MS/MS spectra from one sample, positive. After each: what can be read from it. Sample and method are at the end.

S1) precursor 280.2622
- 57.0702, 29 C4H9+
- 67.0544, 50 C5H7+
- 69.0700, 52 C5H9+
- 81.0698, 91 C6H9+
- 83.0854, 51 C6H11+
- 90.9766, 42
- 95.0855, 100 C7H11+
- 97.1011, 40 C7H13+
- 109.1012, 75 C8H13+
- 123.1168, 43 C9H15+
- 133.1012, 36 C10H13+
- 149.0234, 42
- 175.1477, 30
- 199.0383, 30
- 217.0494, 100
- 245.2263, 67 C18H29+
- 263.2369, 90 C18H31O+
- 280.2633, 37 C18H34NO+ precursor
-> A weak lead: FA 18:2 amide, C18H33NO, [M+H]+. A better scan would help confirm this. tR 8.1 min.

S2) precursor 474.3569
- 59.0493, 7 C3H7O+
- 94.9576, 3
- 143.1067, 3
- 253.9098, 3
- 253.9397, 4
- 255.2098, 35 C19H27+
- 273.2207, 100 C19H29O+
- 279.7332, 3
- 284.8109, 3
- 306.2658, 4
- 357.2774, 6 C24H37O2+
- 407.4990, 3
- 415.3192, 31 C27H43O3+
- 433.3276, 12
-> Best ion formula, uncertain: C29H48NO4+. Another ion of the same compound would help confirm this. tR 8.2 min.

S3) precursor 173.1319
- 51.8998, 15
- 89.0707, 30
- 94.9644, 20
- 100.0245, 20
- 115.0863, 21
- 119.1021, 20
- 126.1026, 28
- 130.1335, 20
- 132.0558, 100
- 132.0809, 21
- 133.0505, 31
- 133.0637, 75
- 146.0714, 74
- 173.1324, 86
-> The ion is C13H17+. A better scan would help confirm this. tR 8.2 min.

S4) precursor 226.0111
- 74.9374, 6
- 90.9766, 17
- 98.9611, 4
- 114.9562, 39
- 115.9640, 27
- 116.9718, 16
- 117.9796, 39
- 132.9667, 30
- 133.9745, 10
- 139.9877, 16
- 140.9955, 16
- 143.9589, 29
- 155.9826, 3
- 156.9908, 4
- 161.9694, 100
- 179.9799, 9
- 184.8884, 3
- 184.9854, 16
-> Likely inorganic or metal-containing ion. tR 8.3 min.

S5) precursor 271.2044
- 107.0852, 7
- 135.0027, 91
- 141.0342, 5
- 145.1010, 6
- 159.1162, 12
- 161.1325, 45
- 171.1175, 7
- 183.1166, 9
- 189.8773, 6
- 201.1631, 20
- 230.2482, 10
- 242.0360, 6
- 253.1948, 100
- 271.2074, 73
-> Neutral losses: H2O to 253.1948. Fragments with one fitting formula: 161.1325 C12H17+, 159.1162 C12H15+, 145.1010 C11H13+, 107.0852 C8H11+. tR 8.3 min.

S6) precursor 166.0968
- 81.0447, 5 C4H5N2+
- 83.0240, 5 C3H3N2O+
- 83.0603, 18 C4H7N2+
- 97.0760, 6 C5H9N2+
- 107.0604, 5 C6H7N2+
- 113.0708, 10 C5H9N2O+
- 115.0866, 5
- 122.0713, 10 C6H8N3+
- 123.0665, 9
- 123.0918, 5 C7H11N2+
- 124.0505, 7 C5H6N3O+
- 124.0869, 100 C6H10N3+
- 125.0710, 6 C6H9N2O+
- 125.0823, 12
- 125.0906, 6
- 142.9668, 12
- 148.0864, 7 C8H10N3+
- 166.0974, 34 C8H12N3O+ precursor
-> Likely formula C8H11N3O ([M+H]+, ion C8H12N3O+). tR 8.4 min.
Ranked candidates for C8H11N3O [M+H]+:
- 0.09 N-(2,5-dimethylpyrimidin-4-yl)acetamide, CC(=O)Nc1nc(C)ncc1C (in silico)
- 0.04 CC(=O)Nc1cnc(C)nc1C (in silico)
- 0.04 CC(=O)Nc1nc(C)cnc1C (in silico)
- 0.83 none of these

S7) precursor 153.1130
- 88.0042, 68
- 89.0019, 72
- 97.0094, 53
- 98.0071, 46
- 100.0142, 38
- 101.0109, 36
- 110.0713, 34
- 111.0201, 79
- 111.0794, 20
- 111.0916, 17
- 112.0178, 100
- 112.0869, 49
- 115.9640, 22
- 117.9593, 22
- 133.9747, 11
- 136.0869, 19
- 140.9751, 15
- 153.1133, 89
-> The ion is C7H13N4+. A better scan would help confirm this. Much of the strong signal is not assigned to this ion. tR 8.5 min.

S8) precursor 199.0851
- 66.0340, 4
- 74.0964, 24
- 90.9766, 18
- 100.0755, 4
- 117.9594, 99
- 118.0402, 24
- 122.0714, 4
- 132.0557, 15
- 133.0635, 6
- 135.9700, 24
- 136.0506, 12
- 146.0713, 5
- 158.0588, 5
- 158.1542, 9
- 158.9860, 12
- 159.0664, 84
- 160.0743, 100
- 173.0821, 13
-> Fragments with one fitting formula: 159.0664 C8H7N4+, 132.0557 C7H6N3+, 74.0964 C4H12N+. tR 8.5 min.

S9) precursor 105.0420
- 55.0182, 7
- 64.0160, 100 C2H3NNa+
- 64.0186, 19 C4H2N+
- 78.0338, 2
- 79.0290, 3
- 105.0448, 17
-> Best ion formula, uncertain: C4H6N2Na+. A better scan would help confirm this. tR 8.5 min.

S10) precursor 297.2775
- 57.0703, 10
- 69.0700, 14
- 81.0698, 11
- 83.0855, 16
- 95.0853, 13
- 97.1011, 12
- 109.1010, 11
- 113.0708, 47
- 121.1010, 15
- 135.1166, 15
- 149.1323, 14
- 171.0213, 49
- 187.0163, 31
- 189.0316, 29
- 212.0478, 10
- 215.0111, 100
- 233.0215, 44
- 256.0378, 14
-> The ion is C19H37O2+. Much of the strong signal is not assigned to this ion. tR 8.7 min.

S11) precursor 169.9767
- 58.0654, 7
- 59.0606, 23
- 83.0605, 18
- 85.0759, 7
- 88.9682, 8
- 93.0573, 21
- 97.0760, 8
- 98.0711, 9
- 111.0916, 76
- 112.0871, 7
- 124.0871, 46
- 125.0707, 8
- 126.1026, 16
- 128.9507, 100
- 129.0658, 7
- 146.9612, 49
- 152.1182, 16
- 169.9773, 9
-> Likely inorganic or metal-containing ion. A better scan would help confirm this. tR 8.9 min.

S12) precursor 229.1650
- 81.0447, 3
- 90.9767, 2
- 106.0399, 8 C5H4N3+
- 115.0866, 100 C5H11N2O+
- 141.0666, 2
- 146.0705, 5
- 147.0665, 37
- 149.0820, 3
- 161.0826, 5
- 187.0832, 2
- 187.0977, 11
- 188.0925, 25
- 189.1003, 2
- 202.1083, 2
-> The ion is C10H21N4O2+. A better scan would help confirm this. tR 8.9 min.

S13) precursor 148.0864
- 64.9273, 5
- 66.0340, 16 C4H4N+
- 67.0292, 33 C3H3N2+
- 79.0290, 4 C4H3N2+
- 80.0495, 4 C5H6N+
- 81.0445, 3 C4H5N2+
- 105.9539, 3
- 106.0399, 12 C5H4N3+
- 107.0603, 30 C6H7N2+
- 108.0560, 5 C5H6N3+
- 108.0682, 8 C6H8N2+•
- 120.0555, 10 C6H6N3+
- 121.0758, 6 C7H9N2+
- 122.0710, 3 C6H8N3+
- 123.9643, 34
- 124.9680, 5
- 125.0710, 5
- 148.0867, 100 C8H10N3+ precursor
-> The ion is C8H10N3+. tR 9.1 min.

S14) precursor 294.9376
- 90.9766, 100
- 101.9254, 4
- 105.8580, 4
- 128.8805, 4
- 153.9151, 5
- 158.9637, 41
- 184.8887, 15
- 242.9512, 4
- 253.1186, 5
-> Likely inorganic or metal-containing ion. tR 9.1 min.

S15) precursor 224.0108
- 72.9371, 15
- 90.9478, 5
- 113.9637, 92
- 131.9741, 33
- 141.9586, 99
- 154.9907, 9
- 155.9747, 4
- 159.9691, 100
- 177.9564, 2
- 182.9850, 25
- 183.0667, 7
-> Likely inorganic or metal-containing ion. tR 9.4 min.

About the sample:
Organism or sample type: Ceratotherium simum
Acquired on: Q Exactive
This injection: material: feces; extract: 50% methanol; method: LC-MS/MS, Q Exactive, DDA
Study: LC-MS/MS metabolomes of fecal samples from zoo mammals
